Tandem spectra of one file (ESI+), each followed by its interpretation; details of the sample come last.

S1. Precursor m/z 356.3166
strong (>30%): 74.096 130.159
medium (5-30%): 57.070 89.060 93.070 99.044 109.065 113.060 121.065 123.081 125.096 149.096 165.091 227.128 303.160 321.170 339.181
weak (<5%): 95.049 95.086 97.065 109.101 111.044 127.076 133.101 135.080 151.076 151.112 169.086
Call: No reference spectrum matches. Ranked ion formulas (unconfirmed): C21H42NO3+ (81% of fragment height). If right, neutral C21H41NO3, [M+H]+. Assuming C21H42NO3+: peaks explained: 165.091 C10H13O2+, 151.112 C10H15O+, 151.076 C9H11O2+, 149.096 C10H13O+, 135.080 C9H11O+, 133.101 C10H13+, 130.159 C8H20N+, 127.076 C7H11O2+, 125.096 C8H13O+, 123.081 C8H11O+, 121.065 C8H9O+, 113.060 C6H9O2+, 111.044 C6H7O2+, 109.101 C8H13+, 109.065 C7H9O+, 99.044 C5H7O2+, 97.065 C6H9O+, 95.086 C7H11+, 95.049 C6H7O+, 93.070 C7H9+, 74.096 C4H12N+, 57.070 C4H9+. RT 5.1 min.

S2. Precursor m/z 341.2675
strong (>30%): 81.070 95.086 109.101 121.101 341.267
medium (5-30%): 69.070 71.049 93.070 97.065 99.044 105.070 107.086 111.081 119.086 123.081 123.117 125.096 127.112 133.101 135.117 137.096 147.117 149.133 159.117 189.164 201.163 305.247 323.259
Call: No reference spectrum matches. No formula scored well. Precursor loses 2 H2O to 305.247. By mass alone: 149.133 C11H17+, 135.117 C10H15+, 133.101 C10H13+, 127.112 C8H15O+, 125.096 C8H13O+, 123.117 C9H15+, 123.081 C8H11O+, 121.101 C9H13+, 119.086 C9H11+, 111.081 C7H11O+, 109.101 C8H13+, 107.086 C8H11+, 105.070 C8H9+, 99.044 C5H7O2+, 97.065 C6H9O+, 95.086 C7H11+, 93.070 C7H9+, 81.070 C6H9+, 71.049 C4H7O+, 69.070 C5H9+. RT 5.2 min.

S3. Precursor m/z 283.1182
strong (>30%): 119.049 [C8H7O+]
medium (5-30%): 69.034 [C4H5O+] 69.070 [C5H9+] 71.049 [C4H7O+] 81.034 [C5H5O+] 81.070 [C6H9+] 83.049 [C5H7O+] 83.086 [C6H11+] 93.070 [C7H9+] 95.086 [C7H11+] 97.065 [C6H9O+] 99.044 [C5H7O2+] 107.086 [C8H11+] 109.065 [C7H9O+] 109.101 [C8H13+] 111.044 [C6H7O2+] 113.060 [C6H9O2+] 121.101 [C9H13+] 123.081 [C8H11O+] 123.117 [C9H15+] 137.060 [C8H9O2+] 137.132 [C10H17+] 247.242 265.253 283.118 [precursor]
weak (<5%): 97.102 [C7H13+] 99.081 [C6H11O+] 135.117 [C10H15+]
Call: Ion C14H19O6+, likely [M+H]+ of C14H18O6; structure open. Estimated probability 0.80. RT 5.2 min.

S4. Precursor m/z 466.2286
strong (>30%): 69.034 [C4H5O+] 155.070 [C8H11O3+]
medium (5-30%): 74.096 87.044 [C4H7O2+] 97.065 [C6H9O+] 99.044 [C5H7O2+] 101.060 [C5H9O2+] 130.159 173.081 [C8H13O4+] 191.091 [C8H15O5+] 259.118 [C12H19O6+] 277.128 [C12H21O7+]
weak (<5%): 59.049 83.049 [C5H7O+] 95.086 105.055 109.065 113.060 115.076 123.080 [C8H11O+] 345.153 [C16H25O8+] 363.165
Call: Tentatively CC(O)CC(=O)OC(C)CC(=O)OC(C)CC(=O)OC(C)CC(=O)OC(C)CC(=O)O (C20H32O11, [M+NH4]+). Likely class: Carboxylic acids and derivatives. Estimated probability 0.64. RT 5.2 min.
Candidates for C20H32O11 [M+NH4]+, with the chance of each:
- CC(O)CC(=O)OC(C)CC(=O)OC(C)CC(=O)OC(C)CC(=O)OC(C)CC(=O)O, p=0.64
- something else, p=0.36

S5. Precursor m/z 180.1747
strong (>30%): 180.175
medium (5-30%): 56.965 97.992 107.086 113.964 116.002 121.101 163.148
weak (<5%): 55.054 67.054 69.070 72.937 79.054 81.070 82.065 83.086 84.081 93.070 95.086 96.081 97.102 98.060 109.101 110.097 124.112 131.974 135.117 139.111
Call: Ion formula C12H22N+; adduct and structure open. May be an in-source fragment. RT 5.2 min.

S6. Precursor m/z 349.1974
strong (>30%): 67.054 [C5H7+] 93.070 [C7H9+] 95.086 [C7H11+] 107.086 [C8H11+] 109.065 [C7H9O+] 109.101 [C8H13+] 111.081 [C7H11O+] 119.086 [C9H11+] 123.080 [C8H11O+] 137.096 [C9H13O+] 332.171 349.200 [precursor]
medium (5-30%): 81.070 [C6H9+] 95.049 [C6H7O+] 97.065 [C6H9O+] 99.044 [C5H7O2+] 105.070 [C8H9+] 121.101 [C9H13+] 123.117 [C9H15+] 125.060 [C7H9O2+] 125.096 [C8H13O+] 133.101 [C10H13+] 135.081 [C9H11O+] 149.096 [C10H13O+] 151.112 [C10H15O+] 161.096 [C11H13O+] 179.106 [C11H15O2+] 331.191
Call: Ion C18H30NaO5+, likely [M+Na]+ of C18H30O5; structure open. Another ion of the same compound would help confirm this. Estimated probability 0.79. RT 5.2 min.

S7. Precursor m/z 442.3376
strong (>30%): 59.049 [C3H7O+] 117.091 [C6H13O2+]
medium (5-30%): 57.034 [C3H5O+] 130.159 175.133 [C9H19O3+] 233.175 [C12H25O4+] 425.311 [C21H45O8+ (loss of NH3)]
weak (<5%): 74.096 115.076
Call: Likely PPG (7), CC(O)COC(C)COC(C)COC(C)COC(C)COC(C)COC(C)CO (C21H44O8, [M+NH4]+). Estimated probability 0.86. RT 5.2 min.
Candidates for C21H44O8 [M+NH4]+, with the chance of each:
- PPG (7), CC(O)COC(C)COC(C)COC(C)COC(C)COC(C)COC(C)CO, p=0.86
- CC(O)COCC(C)OCC(C)OCC(C)OCC(C)OCC(C)OCC(C)O, p=0.03
- something else, p=0.11

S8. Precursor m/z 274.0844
strong (>30%): 159.080 257.057 [C11H14O5P+ (loss of NH3)]
medium (5-30%): 117.070 [C9H9+] 131.049 [C9H7O+] 131.086 [C10H11+] 141.070 [C11H9+] 144.057 166.995 182.990 216.050 251.089
weak (<5%): 91.054 [C7H7+] 99.081 [C6H11O+] 113.060 [C6H9O2+] 169.075 239.164
Call: Ion formula probably C11H17NO5P+. Estimated probability 0.65. RT 5.3 min.

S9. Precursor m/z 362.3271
strong (>30%): 263.237 [C18H31O+ (loss of C2H13NO3)] 281.248 [C18H33O2+ (loss of C2H11NO2)]
medium (5-30%): 69.070 [C5H9+] 71.049 [C4H7O+] 74.096 81.070 [C6H9+] 95.086 [C7H11+] 97.065 [C6H9O+] 99.044 [C5H7O2+] 99.081 [C6H11O+] 101.060 [C5H9O2+] 107.086 [C8H11+] 109.065 [C7H9O+] 109.101 [C8H13+] 111.081 [C7H11O+] 113.060 [C6H9O2+] 121.101 [C9H13+] 123.080 [C8H11O+] 123.117 [C9H15+] 125.096 [C8H13O+] 127.075 [C7H11O2+] 135.117 [C10H15+] 137.132 [C10H17+] 149.133 [C11H17+] 167.107 [C10H15O2+] 177.164 [C13H21+] 189.164 [C14H21+] 245.227 [C18H29+]
Call: Ion C20H44NO4+, likely [M+NH4]+ of C20H40O4; structure open. Estimated probability 0.82. RT 5.3 min.

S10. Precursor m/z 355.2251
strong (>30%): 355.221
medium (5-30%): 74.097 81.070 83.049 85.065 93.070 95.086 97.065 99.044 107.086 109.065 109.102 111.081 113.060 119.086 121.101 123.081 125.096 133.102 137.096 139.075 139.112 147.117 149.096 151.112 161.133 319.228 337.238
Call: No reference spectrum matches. No formula scored well. By mass alone: 161.133 C12H17+, 151.112 C10H15O+, 149.096 C10H13O+, 147.117 C11H15+, 139.112 C9H15O+, 133.102 C10H13+, 123.081 C8H11O+, 121.101 C9H13+, 119.086 C9H11+, 113.060 C6H9O2+, 111.081 C7H11O+, 109.102 C8H13+, 109.065 C7H9O+, 107.086 C8H11+, 99.044 C5H7O2+, 97.065 C6H9O+, 95.086 C7H11+, 93.070 C7H9+, 85.065 C5H9O+, 83.049 C5H7O+, 81.070 C6H9+, 74.097 C4H12N+. RT 5.3 min.

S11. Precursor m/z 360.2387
strong (>30%): 74.096 95.086 [C7H11+] 97.065 [C6H9O+] 99.044 [C5H7O2+] 263.237 281.248
medium (5-30%): 59.049 [C3H7O+] 69.070 [C5H9+] 71.049 [C4H7O+] 81.070 [C6H9+] 93.070 [C7H9+] 99.081 [C6H11O+] 101.060 [C5H9O2+] 107.086 [C8H11+] 109.065 [C7H9O+] 109.101 [C8H13+] 111.081 [C7H11O+] 113.060 [C6H9O2+] 121.101 [C9H13+] 123.081 [C8H11O+] 123.117 [C9H15+] 125.096 [C8H13O+] 127.075 [C7H11O2+] 137.132 [C10H17+] 157.086 [C8H13O3+] 167.107 [C10H15O2+] 177.163 [C13H21+] 245.226
Call: Ion formula C18H34NO6+; adduct and structure open. A better scan would help confirm this. Estimated probability 0.91. RT 5.3 min.

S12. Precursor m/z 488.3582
strong (>30%): 57.070 [C4H9+] 74.096 89.060 121.065 [C8H9O+] 130.159 133.086 359.207 [C18H31O7+] 471.331 [C26H47O7+ (loss of NH3)]
medium (5-30%): 87.045 [C4H7O2+] 97.065 [C6H9O+] 109.065 [C7H9O+] 123.081 [C8H11O+] 147.081 [C10H11O+] 165.091 [C10H13O2+] 169.086 [C9H13O3+] 177.112 209.117 [C12H17O3+] 233.190 [C16H25O+] 277.216
weak (<5%): 95.086 99.044 [C5H7O2+] 107.086 111.081 [C7H11O+] 113.060 121.101 [C9H13+] 139.075 [C8H11O2+] 167.107 401.168
Call: Ion formula probably C26H50NO7+. Estimated probability 0.90. RT 5.3 min.

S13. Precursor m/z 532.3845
strong (>30%): 57.070 [C4H9+] 74.097 89.060 121.065 [C8H9O+] 130.159 133.086 165.091 [C10H13O2+] 233.190 [C16H25O+] 277.216 [C18H29O2+] 403.233 [C20H35O8+] 515.357 [C28H51O8+ (loss of NH3)]
medium (5-30%): 87.044 [C4H7O2+] 97.065 [C6H9O+] 99.044 [C5H7O2+] 109.065 [C7H9O+] 113.060 [C6H9O2+] 123.081 [C8H11O+] 147.080 [C10H11O+] 149.096 [C10H13O+] 177.112 209.117 [C12H17O3+] 315.180 [C16H27O6+] 321.243 532.385 [precursor]
weak (<5%): 93.070 [C7H9+] 107.086 163.112 211.133
Call: Ion formula probably C28H54NO8+. Estimated probability 0.83. RT 5.4 min.

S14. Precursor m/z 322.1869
strong (>30%): 55.055 [C4H7+] 57.034 [C3H5O+] 69.034 [C4H5O+] 74.096 83.049 [C5H7O+] 85.065 [C5H9O+] 95.086 [C7H11+] 97.065 [C6H9O+] 99.044 [C5H7O2+] 111.081 [C7H11O+] 113.060 [C6H9O2+] 199.169 [C12H23O2+]
medium (5-30%): 59.049 [C3H7O+] 67.054 [C5H7+] 71.049 [C4H7O+] 73.065 [C4H9O+] 75.044 [C3H7O2+] 81.070 [C6H9+] 93.070 [C7H9+] 95.049 [C6H7O+] 101.060 [C5H9O2+] 109.101 [C8H13+] 125.060 [C7H9O2+] 125.096 [C8H13O+] 130.159 137.096 [C9H13O+] 149.096 [C10H13O+] 304.237
Call: Ion formula probably C14H28NO7+. Estimated probability 0.88. RT 5.4 min.

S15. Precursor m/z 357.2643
strong (>30%): 74.096 81.070 [C6H9+] 85.065 [C5H9O+] 93.070 [C7H9+] 95.086 [C7H11+] 107.086 [C8H11+] 109.101 [C8H13+] 111.081 [C7H11O+] 121.101 [C9H13+] 123.117 [C9H15+] 125.096 [C8H13O+] 135.117 [C10H15+] 147.117 [C11H15+] 149.132 [C11H17+] 167.107 [C10H15O2+] 185.117 [C10H17O3+] 189.164 [C14H21+] 249.185 267.195 [C16H27O3+ (loss of C4H10O2)] 303.232 [C20H31O2+ (loss of 3 H2O)] 321.243 [C20H33O3+ (loss of 2 H2O)] 339.253 [C20H35O4+ (loss of H2O)]
medium (5-30%): 71.049 [C4H7O+] 97.065 [C6H9O+] 101.060 [C5H9O2+] 119.086 [C9H11+] 133.101 [C10H13+] 239.164 [C14H23O3+]
Call: Ion C20H37O5+, likely [M+H]+ of C20H36O5; structure open. Estimated probability 0.82. RT 5.4 min.

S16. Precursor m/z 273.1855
strong (>30%): 215.047 273.186 [precursor]
medium (5-30%): 57.034 [C3H5O+] 81.070 [C6H9+] 85.065 [C5H9O+] 95.086 [C7H11+] 99.081 [C6H11O+] 105.070 [C8H9+] 107.086 [C8H11+] 109.065 [C7H9O+] 109.101 [C8H13+] 119.086 [C9H11+] 121.101 [C9H13+] 131.085 [C10H11+] 133.101 [C10H13+] 145.101 [C11H13+] 157.101 [C12H13+] 159.117 [C12H15+] 161.096 [C11H13O+] 171.117 [C13H15+] 175.015 187.015 189.128 [C13H17O+ (loss of C5H8O)] 197.133 [C15H17+ (loss of C3H8O2)] 199.112 [C14H15O+ (loss of C4H10O)] 215.143 [C15H19O+ (loss of C3H6O)] 231.174 [C16H23O+ (loss of C2H2O)] 255.175 [C18H23O+ (loss of H2O)]
Call: Ion formula C18H25O2+; adduct and structure open. Estimated probability 0.92. RT 5.5 min.

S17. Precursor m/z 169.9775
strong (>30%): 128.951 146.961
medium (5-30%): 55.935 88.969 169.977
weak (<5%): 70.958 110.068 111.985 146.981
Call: Likely inorganic or metal-containing ion. Estimated probability 0.80. RT 5.7 min.

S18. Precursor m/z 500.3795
strong (>30%): 59.049 [C3H7O+] 117.091 [C6H13O2+]
medium (5-30%): 57.034 [C3H5O+] 74.096 130.159 175.133 [C9H19O3+] 233.175 [C12H25O4+]
weak (<5%): 115.075 [C6H11O2+] 483.352 [C24H51O9+ (loss of NH3)]
Call: Likely PPG (8), CC(O)COC(C)COC(C)COC(C)COC(C)COC(C)COC(C)COC(C)CO (C24H50O9, [M+NH4]+). Likely class: Organooxygen compounds. Estimated probability 0.72. RT 5.7 min.
Candidates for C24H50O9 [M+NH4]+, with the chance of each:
- PPG (8), CC(O)COC(C)COC(C)COC(C)COC(C)COC(C)COC(C)COC(C)CO, p=0.72
- CC(O)COC(C)COC(C)COC(C)COCC(C)OCC(C)OCC(C)OCC(C)O, p=0.06
- something else, p=0.22

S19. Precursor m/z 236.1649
strong (>30%): 236.165 [precursor]
medium (5-30%): 109.959 153.948 171.959 208.170 [C13H22NO+ (loss of CO)]
weak (<5%): 57.070 [C4H9+] 109.101 120.089 134.096 [C9H12N+] 148.112 [C10H14N+ (loss of C4H8O2)] 149.132 177.054 177.091 [C11H13O2+ (loss of C3H9N)] 177.128 190.159 [C13H20N+ (loss of CH2O2)] 194.081 194.975
Call: Ion C14H22NO2+, likely [M+H]+ of C14H21NO2; structure open. Estimated probability 0.81. RT 5.8 min.

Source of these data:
Study organism: Cyanobacteria
Instrument: Q Exactive
Preparation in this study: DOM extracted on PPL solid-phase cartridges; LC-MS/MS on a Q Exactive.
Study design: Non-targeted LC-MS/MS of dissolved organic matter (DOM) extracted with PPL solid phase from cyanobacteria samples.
Material: dissolved organic matter PPL extract
Extract: PPL solid phase extraction
Project: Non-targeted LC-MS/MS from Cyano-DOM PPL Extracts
